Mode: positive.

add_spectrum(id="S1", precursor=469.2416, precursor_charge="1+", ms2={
    70.066: 3,
    81.071: 1,
    93.070: (2, "C7H9+"),
    97.029: 1,
    112.076: 2,
    175.108: 2,
    203.053: (3, "C6H12NaO6+"),
    289.179: (3, "C16H26NaO3+"),
    307.189: (31, "C16H28NaO4+"),
    308.192: 5,
    324.740: 1,
    335.223: (4, "C20H31O4+"),
    469.242: (100, "C22H38NaO9+ precursor")
})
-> Ion C22H38NaO9+, likely [M+Na]+ of C22H38O9; structure open. Estimated probability 0.81. Observed at 982 s.

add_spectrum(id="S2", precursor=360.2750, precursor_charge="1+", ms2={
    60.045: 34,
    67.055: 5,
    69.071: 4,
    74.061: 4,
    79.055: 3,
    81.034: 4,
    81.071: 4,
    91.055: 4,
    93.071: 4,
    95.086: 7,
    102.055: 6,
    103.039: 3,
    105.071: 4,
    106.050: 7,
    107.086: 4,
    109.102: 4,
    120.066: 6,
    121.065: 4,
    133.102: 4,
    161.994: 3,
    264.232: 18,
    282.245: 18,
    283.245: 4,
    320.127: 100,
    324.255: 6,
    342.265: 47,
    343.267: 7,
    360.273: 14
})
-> Ion C19H38NO5+, likely [M+H]+ of C19H37NO5; structure open. Observed at 983 s.

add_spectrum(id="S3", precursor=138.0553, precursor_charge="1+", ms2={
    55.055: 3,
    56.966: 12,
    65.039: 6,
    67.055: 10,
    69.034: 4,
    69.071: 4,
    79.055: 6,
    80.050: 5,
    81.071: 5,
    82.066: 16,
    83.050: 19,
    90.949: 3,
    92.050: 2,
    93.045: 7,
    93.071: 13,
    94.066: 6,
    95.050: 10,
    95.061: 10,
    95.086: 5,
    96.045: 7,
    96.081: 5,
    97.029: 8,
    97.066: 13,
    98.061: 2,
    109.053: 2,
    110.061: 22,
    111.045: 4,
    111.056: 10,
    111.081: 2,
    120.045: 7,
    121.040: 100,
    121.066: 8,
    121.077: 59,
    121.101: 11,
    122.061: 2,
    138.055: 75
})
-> Ion formula probably C7H8NO2+. Much of the strong signal is not assigned to this ion. Observed at 983 s.

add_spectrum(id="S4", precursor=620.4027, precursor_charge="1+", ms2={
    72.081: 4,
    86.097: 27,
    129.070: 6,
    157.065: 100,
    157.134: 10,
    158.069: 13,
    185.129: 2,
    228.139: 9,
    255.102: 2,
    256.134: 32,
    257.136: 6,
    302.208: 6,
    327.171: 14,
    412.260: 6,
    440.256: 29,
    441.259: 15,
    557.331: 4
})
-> By mass alone: 157.134 C8H17N2O+, 157.065 C11H9O+, 129.070 C10H9+, 86.097 C5H12N+. Commonly read as 86.097 (leucine or isoleucine immonium), though other structures fit. Observed at 985 s.

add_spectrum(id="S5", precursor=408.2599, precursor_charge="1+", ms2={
    67.055: (10, "C5H7+"),
    69.034: (37, "C4H5O+"),
    72.081: (9, "C4H10N+"),
    81.071: (9, "C6H9+"),
    85.029: (100, "C4H5O2+"),
    87.009: (17, "C3H3O3+"),
    97.029: (19, "C5H5O2+"),
    97.066: (15, "C6H9O+"),
    99.045: (33, "C5H7O2+"),
    105.019: (49, "C3H5O4+"),
    105.071: (11, "C8H9+"),
    109.029: (33, "C6H5O2+"),
    119.086: (9, "C9H11+"),
    123.081: (11, "C8H11O+"),
    127.040: (67, "C6H7O3+"),
    145.050: (10, "C6H9O4+"),
    163.075: (11, "C10H11O2+"),
    166.087: (47, "C9H12NO2+"),
    181.122: 10,
    208.134: (10, "C12H18NO2+"),
    213.192: 9,
    231.051: 20,
    249.063: 11,
    289.182: 10,
    349.199: 12,
    392.246: 9
})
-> Ion formula probably C19H38NO8+. Estimated probability 0.59. Observed at 985 s.

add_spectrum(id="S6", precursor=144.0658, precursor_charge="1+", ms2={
    55.055: (2, "C4H7+ loss of C2H3NO3"),
    56.050: (3, "C3H6N+ loss of C3H4O3"),
    58.030: (4, "C2H4NO+ loss of C4H6O2"),
    62.930: 10,
    69.034: (4, "C4H5O+ loss of C2H5NO2"),
    70.066: (12, "C4H8N+ loss of C2H2O3"),
    71.050: (3, "C4H7O+ loss of C2H3NO2"),
    72.045: (3, "C3H6NO+ loss of C3H4O2"),
    80.050: (6, "C5H6N+ loss of CH2O2 + H2O"),
    81.034: (7, "C5H5O+ loss of CH5NO2"),
    84.045: (13, "C4H6NO+ loss of C2H4O2"),
    84.081: 2,
    84.960: 2,
    85.029: (12, "C4H5O2+ loss of C2H5NO"),
    85.065: (2, "C5H9O+ loss of CHNO2"),
    86.024: (6, "C3H4NO2+ loss of C3H6O"),
    86.061: 2,
    96.045: (11, "C5H6NO+ loss of CH4O2"),
    97.029: (5, "C5H5O2+ loss of CH5NO"),
    98.061: (42, "C5H8NO+ loss of CH2O2"),
    98.097: 13,
    99.045: (9, "C5H7O2+ loss of CH3NO"),
    99.064: 4,
    102.056: (4, "C4H8NO2+ loss of C2H2O"),
    103.055: 2,
    103.956: 3,
    108.045: (2, "C6H6NO+ loss of 2 H2O"),
    109.029: (4, "C6H5O2+ loss of H2O + NH3"),
    114.055: (4, "C5H8NO2+ loss of CH2O"),
    115.055: 2,
    117.070: 8,
    121.967: 51,
    126.055: (21, "C6H8NO2+ loss of H2O"),
    127.040: (4, "C6H7O3+ loss of NH3"),
    127.059: 2,
    144.066: (100, "C6H10NO3+ precursor")
})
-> Composition C6H10NO3+; not identified further. Estimated probability 1.00. Observed at 985 s.

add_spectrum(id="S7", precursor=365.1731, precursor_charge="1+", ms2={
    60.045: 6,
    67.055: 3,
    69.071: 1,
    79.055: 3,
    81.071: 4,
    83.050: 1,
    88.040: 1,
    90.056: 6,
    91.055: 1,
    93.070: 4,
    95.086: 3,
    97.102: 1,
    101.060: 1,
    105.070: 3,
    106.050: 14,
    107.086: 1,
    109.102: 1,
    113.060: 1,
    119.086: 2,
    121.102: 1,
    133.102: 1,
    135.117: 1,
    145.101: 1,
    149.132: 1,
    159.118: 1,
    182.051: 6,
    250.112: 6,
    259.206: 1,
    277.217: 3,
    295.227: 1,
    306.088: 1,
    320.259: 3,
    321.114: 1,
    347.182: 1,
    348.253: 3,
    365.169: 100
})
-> By mass alone: 159.118 C12H15+, 135.117 C10H15+, 133.102 C10H13+, 121.102 C9H13+, 119.086 C9H11+, 113.060 C6H9O2+, 109.102 C8H13+, 107.086 C8H11+, 106.050 C3H8NO3+, 105.070 C8H9+, 101.060 C5H9O2+, 97.102 C7H13+, 95.086 C7H11+, 93.070 C7H9+, 90.056 C3H8NO2+, 88.040 C3H6NO2+, 83.050 C5H7O+, 81.071 C6H9+, 79.055 C6H7+, 67.055 C5H7+. Observed at 985 s.

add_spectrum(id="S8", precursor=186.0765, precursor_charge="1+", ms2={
    55.055: (5, "C4H7+"),
    67.055: (5, "C5H7+"),
    69.034: (10, "C4H5O+"),
    80.050: (15, "C5H6N+"),
    81.034: (24, "C5H5O+"),
    81.071: (5, "C6H9+"),
    83.086: (29, "C6H11+"),
    84.045: (13, "C4H6NO+"),
    85.029: (12, "C4H5O2+"),
    88.022: 100,
    95.086: (4, "C7H11+ loss of CHNO4"),
    96.045: (5, "C5H6NO+ loss of C3H6O3"),
    97.029: (5, "C5H5O2+ loss of C3H7NO2"),
    98.061: (12, "C5H8NO+ loss of C3H4O3"),
    99.045: (8, "C5H7O2+ loss of C3H5NO2"),
    109.029: (8, "C6H5O2+ loss of C2H7NO2"),
    109.077: 13,
    122.061: (32, "C7H8NO+ loss of CH2O2 + H2O"),
    124.040: (7, "C6H6NO2+ loss of C2H6O2"),
    126.056: (52, "C6H8NO2+ loss of C2H4O2"),
    127.039: (6, "C6H7O3+ loss of C2H5NO"),
    128.071: (5, "C6H10NO2+ loss of C2H2O2"),
    131.086: 14,
    138.056: (15, "C7H8NO2+ loss of CH4O2"),
    144.066: (57, "C6H10NO3+ loss of C2H2O"),
    145.069: 6,
    145.102: 13,
    146.082: 5,
    150.056: (12, "C8H8NO2+ loss of 2 H2O"),
    150.075: 5,
    151.087: 5,
    159.080: 4,
    159.117: 6,
    168.066: (15, "C8H10NO3+ loss of H2O"),
    169.098: 13,
    186.077: (40, "C8H12NO4+ precursor")
})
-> Composition C8H12NO4+; not identified further. Estimated probability 1.00. Observed at 986 s.
Ranked candidates: N-Acetyl-D-Mannosamine, CC(=O)NC(C=O)C(O)C(O)C(O)CO as [M+H-2H2O]+ 21%; 2-Acetamidoglucal, CC(=O)NC1=COC(CO)C(O)C1O as [M+H-H2O]+ 6%; CC(=O)NC1C2OCC(O2)C(O)C1O as [M+H-H2O]+ 4%; other 69%

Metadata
Organism: Cyrtopodium glutiniferum
Mass spectrometer: Q Exactive Plus
Study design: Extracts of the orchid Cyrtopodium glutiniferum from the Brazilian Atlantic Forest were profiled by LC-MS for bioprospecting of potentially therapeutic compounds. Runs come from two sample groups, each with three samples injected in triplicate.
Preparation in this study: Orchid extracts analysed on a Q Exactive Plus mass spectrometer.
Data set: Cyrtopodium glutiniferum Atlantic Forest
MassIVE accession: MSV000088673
